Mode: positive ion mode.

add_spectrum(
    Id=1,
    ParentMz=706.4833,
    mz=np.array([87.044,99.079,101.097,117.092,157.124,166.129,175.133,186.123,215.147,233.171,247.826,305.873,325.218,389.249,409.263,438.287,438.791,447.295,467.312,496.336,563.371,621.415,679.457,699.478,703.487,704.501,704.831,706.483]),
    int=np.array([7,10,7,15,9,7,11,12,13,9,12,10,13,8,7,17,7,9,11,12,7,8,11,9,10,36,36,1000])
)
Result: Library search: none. No formula scored well. Fragments with one fitting formula: 117.092 C6H13O2+, 101.097 C6H13O+, 87.044 C4H7O2+. RT = 602 s

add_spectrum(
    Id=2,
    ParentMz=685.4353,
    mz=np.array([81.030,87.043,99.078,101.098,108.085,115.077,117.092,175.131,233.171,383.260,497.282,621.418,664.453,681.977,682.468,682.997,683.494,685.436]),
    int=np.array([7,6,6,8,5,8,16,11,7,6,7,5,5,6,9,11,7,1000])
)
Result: Ion formula C42H63NaO4P+; adduct and structure open. Another ion of the same compound would help confirm this. RT = 604 s

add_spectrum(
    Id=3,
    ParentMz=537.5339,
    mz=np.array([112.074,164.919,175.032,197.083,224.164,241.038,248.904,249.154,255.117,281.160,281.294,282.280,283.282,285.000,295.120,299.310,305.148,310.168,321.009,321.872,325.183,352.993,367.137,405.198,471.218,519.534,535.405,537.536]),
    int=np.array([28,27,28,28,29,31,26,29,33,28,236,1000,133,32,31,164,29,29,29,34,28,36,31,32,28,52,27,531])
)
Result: C34H69N2O2+; most likely C34H68N2O2 as [M+H]+. No structure assigned. This scan alone may not settle the call. Estimated probability 0.80. RT = 621 s.
Annotated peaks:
537.536 C34H69N2O2+ precursor
282.280 C18H36NO+
281.294 C18H37N2+
Structure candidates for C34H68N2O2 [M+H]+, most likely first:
N-[2-(hexadecanoylamino)ethyl]hexadecanamide, CCCCCCCCCCCCCCCC(=O)NCCNC(=O)CCCCCCCCCCCCCCC, p=32%
2-hexyl-N-[2-(2-hexyldecanoylamino)ethyl]decanamide, CCCCCCCCC(CCCCCC)C(=O)NCCNC(=O)C(CCCCCC)CCCCCCCC, p=7%
none of these, p=61%
